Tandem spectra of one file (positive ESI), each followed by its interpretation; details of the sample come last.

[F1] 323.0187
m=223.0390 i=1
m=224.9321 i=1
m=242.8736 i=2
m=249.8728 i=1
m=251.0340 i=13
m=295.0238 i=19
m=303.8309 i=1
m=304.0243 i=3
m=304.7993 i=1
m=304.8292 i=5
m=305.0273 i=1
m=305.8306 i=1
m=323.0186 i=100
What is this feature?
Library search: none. Candidate ion formulas, none certain: C9H13N2O7P2+ (47% of fragment height). Losses from the precursor: CO to 295.0238. Retention 390 s.

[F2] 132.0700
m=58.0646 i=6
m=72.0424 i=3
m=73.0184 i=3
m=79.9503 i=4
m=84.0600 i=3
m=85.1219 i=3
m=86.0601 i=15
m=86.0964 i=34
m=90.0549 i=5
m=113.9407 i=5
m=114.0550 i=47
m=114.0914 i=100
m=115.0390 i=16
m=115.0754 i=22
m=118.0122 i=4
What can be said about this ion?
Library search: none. No formula scored well. Fragments with one fitting formula: 86.0964 C5H12N+, 58.0646 C3H8N+. Possible markers: 86.0964 (leucine or isoleucine immonium). Retention 380 s.

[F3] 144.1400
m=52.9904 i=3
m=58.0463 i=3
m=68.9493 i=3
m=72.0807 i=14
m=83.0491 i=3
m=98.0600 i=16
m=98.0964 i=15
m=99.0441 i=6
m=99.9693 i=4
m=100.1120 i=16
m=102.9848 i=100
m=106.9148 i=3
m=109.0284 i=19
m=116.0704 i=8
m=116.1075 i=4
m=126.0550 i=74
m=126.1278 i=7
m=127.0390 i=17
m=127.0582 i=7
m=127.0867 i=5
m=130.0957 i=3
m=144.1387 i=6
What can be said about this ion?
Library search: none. No formula scored well. Fragments with one fitting formula: 126.1278 C8H16N+, 100.1120 C6H14N+, 98.0964 C6H12N+, 72.0807 C4H10N+. Retention 412 s.

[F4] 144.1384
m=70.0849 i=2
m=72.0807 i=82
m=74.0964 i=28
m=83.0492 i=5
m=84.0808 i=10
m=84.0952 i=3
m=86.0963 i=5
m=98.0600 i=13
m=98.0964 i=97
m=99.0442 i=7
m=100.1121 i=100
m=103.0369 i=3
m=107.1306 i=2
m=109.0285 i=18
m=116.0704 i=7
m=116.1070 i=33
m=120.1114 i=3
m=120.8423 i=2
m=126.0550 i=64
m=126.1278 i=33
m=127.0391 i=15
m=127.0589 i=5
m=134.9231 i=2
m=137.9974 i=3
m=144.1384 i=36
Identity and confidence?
C8H18NO+; most likely C8H17NO as [M+H]+. No structure assigned. Confidence 0.88. Retention 378 s.
Chance of each structure for C8H17NO [M+H]+: 3-(diethylamino)butan-2-one, CCN(CC)C(C)C(C)=O 13%; not listed 87%
Annotated peaks: m/z 72.0807 C4H10N+ loss of C4H8O; m/z 74.0964 C4H12N+ loss of C4H6O; m/z 84.0808 C5H10N+ loss of C3H8O; m/z 86.0963 C5H12N+ loss of C3H6O; m/z 98.0964 C6H12N+ loss of C2H6O; m/z 100.1121 C6H14N+ loss of C2H4O; m/z 116.1070 C6H14NO+ loss of C2H4; m/z 126.1278 C8H16N+ loss of H2O; m/z 144.1384 C8H18NO+ (precursor)

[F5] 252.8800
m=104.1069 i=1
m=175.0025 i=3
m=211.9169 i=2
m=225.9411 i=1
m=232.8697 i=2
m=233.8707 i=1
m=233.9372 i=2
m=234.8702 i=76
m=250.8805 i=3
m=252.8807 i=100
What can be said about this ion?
Likely inorganic or metal-containing ion. Confidence 0.80. Retention 363 s.

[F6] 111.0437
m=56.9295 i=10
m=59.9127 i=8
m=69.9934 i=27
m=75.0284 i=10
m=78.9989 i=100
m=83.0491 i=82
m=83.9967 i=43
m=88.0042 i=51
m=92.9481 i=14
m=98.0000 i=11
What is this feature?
C6H7O2+; most likely C6H6O2 as [M+H]+. No structure assigned. Much of the strong signal is not assigned to this ion. Retention 348 s.

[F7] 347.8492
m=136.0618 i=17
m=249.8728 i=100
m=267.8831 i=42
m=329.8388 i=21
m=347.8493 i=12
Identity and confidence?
Likely inorganic or metal-containing ion. Confidence 0.80. Retention 361 s.

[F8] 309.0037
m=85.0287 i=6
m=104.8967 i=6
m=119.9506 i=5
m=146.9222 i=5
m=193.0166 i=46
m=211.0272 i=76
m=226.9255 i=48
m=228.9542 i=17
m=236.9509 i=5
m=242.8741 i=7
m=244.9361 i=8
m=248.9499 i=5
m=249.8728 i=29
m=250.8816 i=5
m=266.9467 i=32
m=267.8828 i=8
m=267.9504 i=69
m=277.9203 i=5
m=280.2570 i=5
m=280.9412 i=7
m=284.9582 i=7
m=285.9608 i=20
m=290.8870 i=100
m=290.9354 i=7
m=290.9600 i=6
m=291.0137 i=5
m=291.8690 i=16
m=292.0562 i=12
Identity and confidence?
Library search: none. No formula scored well. Losses from the precursor: H3PO4 to 211.0272. Fragments with one fitting formula: 85.0287 C4H5O2+. Retention 400 s.

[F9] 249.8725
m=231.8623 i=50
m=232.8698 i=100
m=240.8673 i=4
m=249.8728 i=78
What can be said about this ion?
Likely inorganic or metal-containing ion. Confidence 0.80. Retention 366 s.

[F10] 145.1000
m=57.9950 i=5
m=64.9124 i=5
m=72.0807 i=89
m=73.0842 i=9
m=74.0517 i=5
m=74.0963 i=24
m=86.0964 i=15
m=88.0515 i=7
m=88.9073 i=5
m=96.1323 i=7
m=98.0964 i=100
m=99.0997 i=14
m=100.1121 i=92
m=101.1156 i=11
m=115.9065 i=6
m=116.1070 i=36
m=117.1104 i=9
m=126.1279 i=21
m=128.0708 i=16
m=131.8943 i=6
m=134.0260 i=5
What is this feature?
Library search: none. No formula scored well. Retention 368 s.

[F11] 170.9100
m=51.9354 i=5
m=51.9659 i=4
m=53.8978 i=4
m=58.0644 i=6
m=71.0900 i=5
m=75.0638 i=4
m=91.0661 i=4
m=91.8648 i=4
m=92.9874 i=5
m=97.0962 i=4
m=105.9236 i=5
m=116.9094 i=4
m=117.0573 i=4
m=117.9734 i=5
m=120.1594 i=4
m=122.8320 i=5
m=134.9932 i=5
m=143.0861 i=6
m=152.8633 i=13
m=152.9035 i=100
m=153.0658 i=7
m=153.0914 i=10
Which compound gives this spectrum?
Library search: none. No formula scored well. Retention 392 s.

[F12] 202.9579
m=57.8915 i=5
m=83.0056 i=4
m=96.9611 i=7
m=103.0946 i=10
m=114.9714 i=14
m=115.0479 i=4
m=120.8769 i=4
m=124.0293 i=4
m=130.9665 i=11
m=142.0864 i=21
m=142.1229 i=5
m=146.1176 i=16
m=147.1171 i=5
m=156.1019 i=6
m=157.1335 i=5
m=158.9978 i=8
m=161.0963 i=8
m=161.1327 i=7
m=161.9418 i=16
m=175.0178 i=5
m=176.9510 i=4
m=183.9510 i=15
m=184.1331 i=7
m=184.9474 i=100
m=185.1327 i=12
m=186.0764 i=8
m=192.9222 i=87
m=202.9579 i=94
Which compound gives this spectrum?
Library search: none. No formula scored well. Losses from the precursor: H2O to 184.9474. Retention 385 s.

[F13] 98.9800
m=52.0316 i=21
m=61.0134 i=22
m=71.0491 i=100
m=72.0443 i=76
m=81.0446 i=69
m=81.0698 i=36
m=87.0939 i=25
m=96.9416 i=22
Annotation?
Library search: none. No formula scored well. Retention 410 s.

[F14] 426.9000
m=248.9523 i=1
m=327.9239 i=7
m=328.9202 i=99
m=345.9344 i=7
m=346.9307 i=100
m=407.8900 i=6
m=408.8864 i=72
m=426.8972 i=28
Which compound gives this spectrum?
Likely inorganic or metal-containing ion. Confidence 0.80. Retention 379 s.

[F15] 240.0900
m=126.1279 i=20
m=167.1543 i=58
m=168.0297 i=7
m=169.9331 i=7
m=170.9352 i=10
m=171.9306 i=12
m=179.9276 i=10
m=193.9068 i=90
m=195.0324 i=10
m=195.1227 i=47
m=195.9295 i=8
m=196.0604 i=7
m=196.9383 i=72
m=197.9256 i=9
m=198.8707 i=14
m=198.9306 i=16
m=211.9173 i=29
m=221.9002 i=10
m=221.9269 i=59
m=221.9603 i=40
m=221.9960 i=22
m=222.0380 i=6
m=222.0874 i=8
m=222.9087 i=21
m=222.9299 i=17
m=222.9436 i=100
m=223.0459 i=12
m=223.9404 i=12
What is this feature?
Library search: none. No formula scored well. Losses from the precursor: C2H7N to 195.0324. Retention 355 s.

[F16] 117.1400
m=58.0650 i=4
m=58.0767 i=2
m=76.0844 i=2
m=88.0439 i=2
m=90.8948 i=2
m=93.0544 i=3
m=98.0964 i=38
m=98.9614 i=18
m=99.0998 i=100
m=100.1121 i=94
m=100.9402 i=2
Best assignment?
C6H17N2+; most likely C6H16N2 as [M+H]+. No structure assigned. Much of the strong signal is not assigned to this ion. Retention 352 s.

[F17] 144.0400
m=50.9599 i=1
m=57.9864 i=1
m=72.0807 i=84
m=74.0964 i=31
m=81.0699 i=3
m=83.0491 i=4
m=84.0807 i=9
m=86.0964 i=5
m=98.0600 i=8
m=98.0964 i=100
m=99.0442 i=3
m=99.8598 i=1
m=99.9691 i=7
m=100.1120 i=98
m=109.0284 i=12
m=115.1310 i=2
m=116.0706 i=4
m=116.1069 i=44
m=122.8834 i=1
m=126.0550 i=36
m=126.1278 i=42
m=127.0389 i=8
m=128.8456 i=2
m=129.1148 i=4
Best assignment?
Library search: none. No formula scored well. Retention 356 s.

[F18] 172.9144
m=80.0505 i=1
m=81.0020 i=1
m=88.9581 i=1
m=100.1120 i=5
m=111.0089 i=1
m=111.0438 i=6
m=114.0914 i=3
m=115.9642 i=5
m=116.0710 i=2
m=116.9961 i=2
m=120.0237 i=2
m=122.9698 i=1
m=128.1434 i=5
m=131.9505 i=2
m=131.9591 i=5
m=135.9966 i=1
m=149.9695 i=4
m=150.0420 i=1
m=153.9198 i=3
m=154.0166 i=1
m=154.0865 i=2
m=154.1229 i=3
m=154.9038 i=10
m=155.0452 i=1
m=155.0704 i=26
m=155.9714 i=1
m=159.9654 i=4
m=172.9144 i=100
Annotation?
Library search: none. No formula scored well. Losses from the precursor: H2O to 154.9038. Retention 352 s.

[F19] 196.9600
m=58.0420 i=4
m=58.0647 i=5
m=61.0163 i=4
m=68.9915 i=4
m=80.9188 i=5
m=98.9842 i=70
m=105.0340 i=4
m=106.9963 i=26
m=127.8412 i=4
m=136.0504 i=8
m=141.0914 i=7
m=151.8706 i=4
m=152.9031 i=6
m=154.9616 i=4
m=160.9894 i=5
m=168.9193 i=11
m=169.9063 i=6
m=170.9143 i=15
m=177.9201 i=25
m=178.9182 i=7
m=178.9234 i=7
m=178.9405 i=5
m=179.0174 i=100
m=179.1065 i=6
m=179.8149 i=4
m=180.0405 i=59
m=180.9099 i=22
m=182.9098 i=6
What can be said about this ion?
The ion at 98.9842 would be the monomer if this is a proton-bound dimer. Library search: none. No formula scored well. Losses from the precursor: H3PO4 to 98.9842. Retention 392 s.

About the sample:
Source given for the study: environmental samples
Instrument: LTQ Orbitrap Velos Pro
This injection: material: stream water; microcosm type: abiotic; setting: Laurel stream; treatment: DBNPA biocide; time: day 0; health: hydraulic fracturing impacted
Project: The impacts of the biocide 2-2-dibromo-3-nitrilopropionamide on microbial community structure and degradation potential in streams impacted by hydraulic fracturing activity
Tags: DBNPA, small molecule, bromine, stream water, fracking, metabolite
